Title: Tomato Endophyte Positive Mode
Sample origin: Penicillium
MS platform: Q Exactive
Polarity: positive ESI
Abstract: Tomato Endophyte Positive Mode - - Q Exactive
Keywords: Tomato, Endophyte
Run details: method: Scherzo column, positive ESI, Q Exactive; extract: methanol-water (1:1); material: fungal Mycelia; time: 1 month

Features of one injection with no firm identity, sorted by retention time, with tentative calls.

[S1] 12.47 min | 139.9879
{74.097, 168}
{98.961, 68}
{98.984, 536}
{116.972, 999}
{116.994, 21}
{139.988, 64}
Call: Likely inorganic or metal-containing ion. Estimated probability 0.80.

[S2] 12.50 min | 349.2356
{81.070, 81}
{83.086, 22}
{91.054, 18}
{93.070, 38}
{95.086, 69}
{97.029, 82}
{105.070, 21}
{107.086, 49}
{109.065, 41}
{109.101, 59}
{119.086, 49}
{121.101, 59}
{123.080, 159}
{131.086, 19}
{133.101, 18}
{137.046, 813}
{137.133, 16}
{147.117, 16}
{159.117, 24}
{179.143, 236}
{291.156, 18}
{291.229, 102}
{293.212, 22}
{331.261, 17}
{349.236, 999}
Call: Best ion formula, uncertain: C21H33O4+. This scan alone may not settle the call.

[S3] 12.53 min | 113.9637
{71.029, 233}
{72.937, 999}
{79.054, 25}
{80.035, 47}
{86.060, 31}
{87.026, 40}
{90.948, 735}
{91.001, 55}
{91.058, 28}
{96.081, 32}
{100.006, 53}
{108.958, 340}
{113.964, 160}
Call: Reads as iron adduct ion (FeC2H4NO+). Estimated probability 0.97.
